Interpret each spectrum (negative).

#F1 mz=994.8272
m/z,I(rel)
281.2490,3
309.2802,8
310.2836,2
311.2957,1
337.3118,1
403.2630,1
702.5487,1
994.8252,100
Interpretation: Ion formula probably C59H113NO8P-. Confidence 0.64. It comes off at 14.3 min.
Peaks:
  281.2490 = C18H33O2-
  309.2802 = C20H37O2-
  311.2957 = C20H39O2-
  337.3118 = C22H41O2-
  702.5487 = C39H77NO7P-
  994.8252 = precursor
Possible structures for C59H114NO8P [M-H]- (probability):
  CCCCCCCCC=CCCCCCCCCCC(=O)OC(COC=CCCCCCCCCCCCCCCCC)COP(=O)(O)OCCNC(=O)CCCCCCCCCCCCCCC: 15%
  CCCCCCCCC=CCCCCCCCCCCOCC(COP(=O)(O)OCCNC(=O)CCCCCCCCCCCCC)OC(=O)CCCCCCCCCC=CCCCCCCCC: 5%
  CCCCCCCCC=CCCCCCCCCCC(=O)OC(COC=CCCCCCCCCCCCCCC)COP(=O)(O)OCCNC(=O)CCCCCCCCCCCCCCCCC: 4%
  something else: 76%

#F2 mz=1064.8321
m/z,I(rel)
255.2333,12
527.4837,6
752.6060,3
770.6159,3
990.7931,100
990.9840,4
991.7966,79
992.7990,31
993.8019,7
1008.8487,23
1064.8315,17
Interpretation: A weak lead: PC 52:4, C60H112NO8P, [M+CH3COO]-. Confidence 0.51. It comes off at 14.5 min.
Peaks:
  255.2333 = C16H31O2-
  1064.8315 = precursor

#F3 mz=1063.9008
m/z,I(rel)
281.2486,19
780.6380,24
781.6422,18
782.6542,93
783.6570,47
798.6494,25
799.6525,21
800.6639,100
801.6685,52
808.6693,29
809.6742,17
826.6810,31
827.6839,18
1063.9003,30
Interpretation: [M-H]- of C64H121NO10; a weak lead is CCCCCCC=CCCCCCCCCCC(=O)OC1C(OCC(NC(=O)C(O)CCCCCCCCCCCCCCCCCCCCCC)C(O)C=CCCCCCCCCCCC)OC(CO)C(O)C1O or something close to it. The selected precursor is its M+1 isotope peak. Confidence 0.51. It comes off at 14.9 min.

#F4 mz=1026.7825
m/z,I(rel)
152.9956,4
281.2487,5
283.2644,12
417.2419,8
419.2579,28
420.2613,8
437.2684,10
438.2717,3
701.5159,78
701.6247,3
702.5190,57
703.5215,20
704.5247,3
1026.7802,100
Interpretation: Likely CCCCCCCCC=CCCCCCCCC(=O)OC(COC(=O)CCCCCCCCCCCCCCCCC)COP(=O)(O)OCC(NC(=O)CCCCCCCCCCCCCCC)C(=O)O or a close isomer (C58H110NO11P, [M-H]-). Confidence 0.74. It comes off at 13.8 min.
Peaks:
  152.9956 = C3H6O5P-
  281.2487 = C18H33O2-
  283.2644 = C18H35O2-
  1026.7802 = precursor
Possible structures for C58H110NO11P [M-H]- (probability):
  CCCCCCCCC=CCCCCCCCC(=O)OC(COC(=O)CCCCCCCCCCCCCCCCC)COP(=O)(O)OCC(NC(=O)CCCCCCCCCCCCCCC)C(=O)O: 74%
  something else: 26%

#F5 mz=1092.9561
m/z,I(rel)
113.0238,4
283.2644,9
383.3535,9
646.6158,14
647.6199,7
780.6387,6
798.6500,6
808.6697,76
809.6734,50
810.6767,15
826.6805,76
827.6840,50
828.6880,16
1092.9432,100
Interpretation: Ion C66H126NO10-, likely [M-H]- of C66H127NO10; structure open. Confidence 0.92. It comes off at 15.3 min.
Peaks:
  113.0238 = C5H5O3-
  283.2644 = C18H35O2-
  383.3535 = C24H47O3-
  646.6158 = C42H80NO3-
  780.6387 = C46H86NO8-
  798.6500 = C46H88NO9-
  808.6697 = C48H90NO8-
  826.6805 = C48H92NO9-
  1092.9432 = precursor
Possible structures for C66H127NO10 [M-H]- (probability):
  CCCCCCCCCCCCCC=CC(O)C(COC1OC(CO)C(O)C(O)C1OC(=O)CCCCCCCCCCCCCCCCC)NC(=O)C(O)CCCCCCCCCCCCCCCCCCCCCC: 8%
  CCCCCCCCCCCCCC=CC(O)C(COC1OC(CO)C(O)C(O)C1O)NC(=O)C(CCCCCCCCCCCCCCCCCCCCCC)OC(=O)CCCCCCCCCCCCCCCCC: 7%
  something else: 85%

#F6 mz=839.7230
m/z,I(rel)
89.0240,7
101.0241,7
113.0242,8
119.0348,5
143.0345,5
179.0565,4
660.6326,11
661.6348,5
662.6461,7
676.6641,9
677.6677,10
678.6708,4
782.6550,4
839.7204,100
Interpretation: Probably HexCer 44:1;O2, C50H97NO8, as [M-H]-. The selected precursor is its M+1 isotope peak. Confidence 0.71. It comes off at 14.0 min.

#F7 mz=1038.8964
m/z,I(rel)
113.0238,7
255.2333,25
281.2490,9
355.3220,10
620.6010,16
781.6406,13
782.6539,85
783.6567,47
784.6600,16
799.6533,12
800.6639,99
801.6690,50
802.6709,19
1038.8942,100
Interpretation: Ion C62H118NO10-, likely [M-H]- of C62H119NO10; structure open. The selected precursor is its M+2 isotope peak. Confidence 0.71. It comes off at 14.8 min.

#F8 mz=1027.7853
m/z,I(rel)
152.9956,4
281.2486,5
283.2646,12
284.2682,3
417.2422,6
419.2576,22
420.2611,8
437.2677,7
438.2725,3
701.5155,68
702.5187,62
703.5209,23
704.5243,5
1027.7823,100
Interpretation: [M-H]- of C58H110NO11P; a weak lead is CCCCCCCCC=CCCCCCCCC(=O)OC(COC(=O)CCCCCCCCCCCCCCCCC)COP(=O)(O)OCC(NC(=O)CCCCCCCCCCCCCCC)C(=O)O or something close to it. Likely class: Glycerophospholipids. The selected precursor is its M+1 isotope peak. Confidence 0.68. It comes off at 13.9 min.

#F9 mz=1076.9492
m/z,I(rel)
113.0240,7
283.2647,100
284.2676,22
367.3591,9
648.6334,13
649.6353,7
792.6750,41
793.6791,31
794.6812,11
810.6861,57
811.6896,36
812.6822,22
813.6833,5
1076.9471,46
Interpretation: Ion C66H126NO9-, likely [M-H]- of C66H127NO9; structure open. Confidence 0.71. It comes off at 15.4 min.
Peaks:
  113.0240 = C5H5O3-
  283.2647 = C18H35O2-
  367.3591 = C24H47O2-
  648.6334 = C42H82NO3-
  792.6750 = C48H90NO7-
  810.6861 = C48H92NO8-
  1076.9471 = precursor
Possible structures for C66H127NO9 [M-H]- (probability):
  CCCCCCCCCCCCCC=CC(O)C(COC1OC(CO)C(O)C(O)C1OC(=O)CCCCCCCCCCCCCCCCC)NC(=O)CCCCCCCCCCCCCCCCCCCCCCC (in silico): 17%
  something else: 83%

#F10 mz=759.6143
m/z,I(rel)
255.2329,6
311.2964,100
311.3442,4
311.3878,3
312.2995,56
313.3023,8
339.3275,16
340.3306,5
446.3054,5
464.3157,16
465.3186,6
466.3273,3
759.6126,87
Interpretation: Probably PE O-38:1, C43H86NO7P, as [M-H]-. The selected precursor is its M+1 isotope peak. Confidence 0.87. It comes off at 13.9 min.

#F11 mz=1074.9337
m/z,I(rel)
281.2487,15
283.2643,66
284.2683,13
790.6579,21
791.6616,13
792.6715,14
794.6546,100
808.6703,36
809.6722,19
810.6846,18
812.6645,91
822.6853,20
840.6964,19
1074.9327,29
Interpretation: Ion formula probably C66H124NO9-. Confidence 0.58. It comes off at 15.2 min.
Peaks:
  281.2487 = C18H33O2-
  283.2643 = C18H35O2-
  790.6579 = C48H88NO7-
  792.6715 = C48H90NO7-
  794.6546 = C47H88NO8-
  808.6703 = C48H90NO8-
  810.6846 = C48H92NO8-
  812.6645 = C47H90NO9-
  822.6853 = C49H92NO8-
  840.6964 = C49H94NO9-
  1074.9327 = precursor
Possible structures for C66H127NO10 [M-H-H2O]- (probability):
  CCCCCCCCCCCCCC=CC(O)C(COC1OC(CO)C(O)C(O)C1OC(=O)CCCCCCCCCCCCCCCCC)NC(=O)C(O)CCCCCCCCCCCCCCCCCCCCCC: 29%
  something else: 71%

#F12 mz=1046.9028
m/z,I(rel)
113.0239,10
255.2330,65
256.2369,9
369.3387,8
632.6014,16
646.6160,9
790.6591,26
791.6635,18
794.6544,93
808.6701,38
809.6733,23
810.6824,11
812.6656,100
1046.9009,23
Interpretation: Ion C64H120NO9-, likely [M-H-H2O]- of C64H123NO10; structure open. Confidence 0.87. It comes off at 14.8 min.
Peaks:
  113.0239 = C5H5O3-
  255.2330 = C16H31O2-
  369.3387 = C23H45O3-
  632.6014 = C41H78NO3-
  646.6160 = C42H80NO3-
  790.6591 = C48H88NO7-
  794.6544 = C47H88NO8-
  808.6701 = C48H90NO8-
  810.6824 = C48H92NO8-
  812.6656 = C47H90NO9-
  1046.9009 = precursor
Possible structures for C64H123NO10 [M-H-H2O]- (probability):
  CCCCCCCCCCCCCC=CC(O)C(COC1OC(CO)C(O)C(O)C1OC(=O)CCCCCCCCCCCCCCC)NC(=O)C(O)CCCCCCCCCCCCCCCCCCCCCC: 44%
  CCCCCCCCCCCCC=CC(O)C(COC1OC(CO)C(O)C(O)C1OC(=O)CCCCCCCCCCCCCCCC)NC(=O)C(O)CCCCCCCCCCCCCCCCCCCCCC: 10%
  CCCCCCCCCCCC=CC(O)C(COC1OC(CO)C(O)C(O)C1OC(=O)CCCCCCCCCCCCCCC)NC(=O)C(O)CCCCCCCCCCCCCCCCCCCCCCCC: 3%
  something else: 43%

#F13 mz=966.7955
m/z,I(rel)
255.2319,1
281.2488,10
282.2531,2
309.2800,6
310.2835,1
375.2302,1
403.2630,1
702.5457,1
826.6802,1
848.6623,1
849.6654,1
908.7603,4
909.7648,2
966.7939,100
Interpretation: Ion formula probably C57H109NO8P-. The call may need more than this one scan. Confidence 0.79. It comes off at 14.1 min.
Peaks:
  255.2319 = C16H31O2-
  281.2488 = C18H33O2-
  309.2800 = C20H37O2-
  702.5457 = C39H77NO7P-
  909.7648 = C55H106O7P- (C2H3NO lost)
  966.7939 = precursor
Possible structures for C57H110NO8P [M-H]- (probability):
  CCCCCCC=CCCCCCCCCCC(=O)OC(COC=CCCCCCCCCCCCCCCCC)COP(=O)(O)OCCNC(=O)CCCCCCCCCCCCCCC: 20%
  something else: 80%

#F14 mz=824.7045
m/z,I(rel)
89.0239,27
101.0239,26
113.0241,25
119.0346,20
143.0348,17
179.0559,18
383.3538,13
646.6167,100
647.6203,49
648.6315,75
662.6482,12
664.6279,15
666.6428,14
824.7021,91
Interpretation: Probably HexCer 43:1;O2, C49H95NO8, as [M-H]-. Confidence 0.82. It comes off at 13.8 min.
Peaks:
  89.0239 = C3H5O3-
  101.0239 = C4H5O3-
  113.0241 = C5H5O3-
  119.0346 = C4H7O4-
  143.0348 = C6H7O4-
  179.0559 = C6H11O6-
  383.3538 = C24H47O3-
  646.6167 = C42H80NO3-
  648.6315 = C42H82NO3-
  662.6482 = C43H84NO3-
  664.6279 = C42H82NO4-
  666.6428 = C42H84NO4-
  824.7021 = precursor

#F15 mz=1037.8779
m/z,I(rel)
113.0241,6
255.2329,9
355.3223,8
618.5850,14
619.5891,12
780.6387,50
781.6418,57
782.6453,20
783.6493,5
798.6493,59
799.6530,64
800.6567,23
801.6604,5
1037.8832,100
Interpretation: Ion C62H118NO10-, likely [M-H]- of C62H119NO10; structure open. The selected precursor is its M+1 isotope peak. Confidence 0.77. The spectrum may be mixed. It comes off at 14.7 min.

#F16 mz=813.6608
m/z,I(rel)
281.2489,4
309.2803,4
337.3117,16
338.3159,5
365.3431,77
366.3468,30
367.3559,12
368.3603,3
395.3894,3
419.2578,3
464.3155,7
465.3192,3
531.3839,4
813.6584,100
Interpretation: A weak lead: PE O-42:2, C47H92NO7P, [M-H]-. The selected precursor is its M+1 isotope peak. Confidence 0.54. It comes off at 14.1 min.

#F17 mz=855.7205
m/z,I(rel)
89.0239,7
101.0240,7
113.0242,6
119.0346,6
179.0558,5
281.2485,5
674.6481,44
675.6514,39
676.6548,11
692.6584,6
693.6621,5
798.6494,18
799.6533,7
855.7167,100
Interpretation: Probably HexCer 44:1;O3, C50H97NO9, as [M-H]-. The selected precursor is its M+1 isotope peak. Confidence 0.77. The spectrum may be mixed. It comes off at 13.9 min.

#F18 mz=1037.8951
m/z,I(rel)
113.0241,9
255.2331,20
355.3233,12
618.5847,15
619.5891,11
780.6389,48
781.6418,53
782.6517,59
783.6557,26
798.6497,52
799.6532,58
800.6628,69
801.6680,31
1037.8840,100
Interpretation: Ion C62H118NO10-, likely [M-H]- of C62H119NO10; structure open. The selected precursor is its M+1 isotope peak. Confidence 0.72. The spectrum may be mixed. It comes off at 14.8 min.

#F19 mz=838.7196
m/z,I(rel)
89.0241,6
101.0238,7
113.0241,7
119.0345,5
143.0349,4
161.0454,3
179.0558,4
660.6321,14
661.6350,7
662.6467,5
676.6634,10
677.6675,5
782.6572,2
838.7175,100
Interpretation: Ion C50H96NO8-, likely [M-H]- of C50H97NO8; structure open. Likely class: Sphingolipids. Confidence 0.76. It comes off at 13.9 min.
Peaks:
  89.0241 = C3H5O3-
  101.0238 = C4H5O3-
  113.0241 = C5H5O3-
  119.0345 = C4H7O4-
  143.0349 = C6H7O4-
  161.0454 = C6H9O5-
  179.0558 = C6H11O6-
  660.6321 = C43H82NO3-
  662.6467 = C43H84NO3-
  676.6634 = C44H86NO3-
  782.6572 = C46H88NO8- (C4H8 lost)
  838.7175 = precursor

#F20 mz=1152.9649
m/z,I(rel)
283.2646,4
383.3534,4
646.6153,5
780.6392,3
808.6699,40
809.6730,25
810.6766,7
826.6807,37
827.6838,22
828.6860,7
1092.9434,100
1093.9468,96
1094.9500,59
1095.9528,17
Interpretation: Ion formula probably C68H130NO12-. This ion alone may not settle the call. Confidence 0.84. It comes off at 15.4 min.
Peaks:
  383.3534 = C24H47O3-
  646.6153 = C42H80NO3-
  808.6699 = C48H90NO8-
  809.6730 = C45H93O11-
  826.6807 = C48H92NO9-
  1092.9434 = C66H126NO10- (C2H4O2 lost)
  1094.9500 = C66H128NO10- (C2H2O2 lost)

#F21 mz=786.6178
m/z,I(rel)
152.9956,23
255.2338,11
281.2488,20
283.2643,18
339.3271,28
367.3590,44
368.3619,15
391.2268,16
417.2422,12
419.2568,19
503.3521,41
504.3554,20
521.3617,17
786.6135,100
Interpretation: [M-H]- of PA 42:1, C45H87O8P. The selected precursor is its M+1 isotope peak. Confidence 0.91. It comes off at 14.2 min.

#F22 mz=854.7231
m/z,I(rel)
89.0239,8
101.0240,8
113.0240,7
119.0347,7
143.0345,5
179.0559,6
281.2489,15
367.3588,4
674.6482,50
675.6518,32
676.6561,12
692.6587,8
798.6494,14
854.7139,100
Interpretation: Ion C50H96NO9-, likely [M-H]- of C50H97NO9; structure open. Confidence 0.86. The spectrum may be mixed. It comes off at 13.9 min.
Peaks:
  89.0239 = C3H5O3-
  101.0240 = C4H5O3-
  113.0240 = C5H5O3-
  119.0347 = C4H7O4-
  143.0345 = C6H7O4-
  179.0559 = C6H11O6-
  281.2489 = C18H33O2-
  367.3588 = C24H47O2-
  674.6482 = C44H84NO3-
  692.6587 = C44H86NO4-
  798.6494 = C46H88NO9- (C4H8 lost)
  854.7139 = precursor

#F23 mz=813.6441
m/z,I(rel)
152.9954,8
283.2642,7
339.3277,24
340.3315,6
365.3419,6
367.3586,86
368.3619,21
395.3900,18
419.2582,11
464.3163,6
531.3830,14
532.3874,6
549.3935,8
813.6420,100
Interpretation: Ion formula probably C47H90O8P-. Confidence 0.52. It comes off at 14.3 min.
Peaks:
  152.9954 = C3H6O5P-
  283.2642 = C18H35O2-
  339.3277 = C22H43O2-
  365.3419 = C24H45O2-
  367.3586 = C24H47O2-
  395.3900 = C26H51O2-
  531.3830 = C29H56O6P-
  549.3935 = C29H58O7P-
  813.6420 = precursor

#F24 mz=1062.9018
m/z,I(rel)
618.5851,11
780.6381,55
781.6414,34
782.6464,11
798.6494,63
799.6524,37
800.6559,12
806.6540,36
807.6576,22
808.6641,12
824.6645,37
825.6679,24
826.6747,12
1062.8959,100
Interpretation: Ion C64H120NO10-, likely [M-H]- of C64H121NO10; structure open. Likely class: Sphingolipids. Confidence 0.88. It comes off at 14.7 min.
Peaks:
  618.5851 = C40H76NO3-
  780.6381 = C46H86NO8-
  798.6494 = C46H88NO9-
  806.6540 = C48H88NO8-
  808.6641 = C48H90NO8-
  824.6645 = C48H90NO9-
  826.6747 = C48H92NO9-
  1062.8959 = precursor
Possible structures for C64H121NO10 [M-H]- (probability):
  CCCCCCC=CCCCCCCCCCC(=O)OC1C(OCC(NC(=O)C(O)CCCCCCCCCCCCCCCCCCCC)C(O)C=CCCCCCCCCCCCCC)OC(CO)C(O)C1O: 30%
  CCCCCCCCC=CCCCCCCCCCCCCC(O)C(=O)NC(COC1OC(CO)C(O)C(O)C1OC(=O)CCCCCCCCCCCCCCC)C(O)C=CCCCCCCCCCCCCC: 9%
  CCCCCCCCC=CCCCCCCCC(=O)OCCCCCCCCCCCCCCCCCCCCCCCCCC(=O)NC(COC1OC(CO)C(O)C(O)C1O)C(O)C=CCCCCCCCCC: 3%
  something else: 58%

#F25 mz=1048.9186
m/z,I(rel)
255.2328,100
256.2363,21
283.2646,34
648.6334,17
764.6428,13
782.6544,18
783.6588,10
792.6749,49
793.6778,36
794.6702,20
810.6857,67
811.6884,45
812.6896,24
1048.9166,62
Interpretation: Ion formula probably C64H122NO9-. Confidence 0.58. It comes off at 15.1 min.
Peaks:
  255.2328 = C16H31O2-
  283.2646 = C18H35O2-
  648.6334 = C42H82NO3-
  764.6428 = C46H86NO7-
  782.6544 = C46H88NO8-
  792.6749 = C48H90NO7-
  810.6857 = C48H92NO8-
  1048.9166 = precursor

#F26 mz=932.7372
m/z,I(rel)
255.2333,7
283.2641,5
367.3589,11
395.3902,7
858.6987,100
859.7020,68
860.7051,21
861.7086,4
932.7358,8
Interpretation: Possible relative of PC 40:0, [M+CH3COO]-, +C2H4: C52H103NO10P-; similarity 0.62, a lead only. It comes off at 14.1 min.

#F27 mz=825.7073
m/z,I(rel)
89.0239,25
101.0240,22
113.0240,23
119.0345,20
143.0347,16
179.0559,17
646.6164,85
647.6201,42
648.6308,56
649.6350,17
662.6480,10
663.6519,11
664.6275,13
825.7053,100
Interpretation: Probably HexCer 43:1;O2, C49H95NO8, as [M-H]-. The selected precursor is its M+1 isotope peak. Confidence 0.76. It comes off at 13.9 min.

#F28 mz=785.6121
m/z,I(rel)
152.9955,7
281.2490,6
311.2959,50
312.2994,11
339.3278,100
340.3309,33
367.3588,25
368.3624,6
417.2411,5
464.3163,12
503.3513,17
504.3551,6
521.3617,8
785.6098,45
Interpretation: Ion C45H86O8P-, likely [M-H]- of C45H87O8P; structure open. Likely class: Glycerophospholipids. Confidence 0.98. It comes off at 14.1 min.
Peaks:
  152.9955 = C3H6O5P-
  281.2490 = C18H33O2-
  311.2959 = C20H39O2-
  339.3278 = C22H43O2-
  367.3588 = C24H47O2-
  503.3513 = C27H52O6P-
  521.3617 = C27H54O7P-
  785.6098 = precursor

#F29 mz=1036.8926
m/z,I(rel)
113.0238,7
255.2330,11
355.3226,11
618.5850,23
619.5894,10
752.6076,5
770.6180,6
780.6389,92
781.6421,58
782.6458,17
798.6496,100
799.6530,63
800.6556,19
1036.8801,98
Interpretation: Ion C62H118NO10-, likely [M-H]- of C62H119NO10; structure open. Confidence 0.88. It comes off at 14.7 min.
Peaks:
  113.0238 = C5H5O3-
  255.2330 = C16H31O2-
  355.3226 = C22H43O3-
  618.5850 = C40H76NO3-
  752.6076 = C44H82NO8-
  770.6180 = C44H84NO9-
  780.6389 = C46H86NO8-
  798.6496 = C46H88NO9-
  1036.8801 = precursor
Possible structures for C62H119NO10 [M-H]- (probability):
  CCCCCCCCCCCCCC=CC(O)C(COC1OC(CO)C(O)C(O)C1OC(=O)CCCCCCCCCCCCCCC)NC(=O)C(O)CCCCCCCCCCCCCCCCCCCC: 21%
  CCCCCCCCCCCC=CC(O)C(COC1OC(CO)C(O)C(O)C1OC(=O)CCCCCCCCCCCCCCC)NC(=O)C(O)CCCCCCCCCCCCCCCCCCCCCC: 5%
  something else: 74%
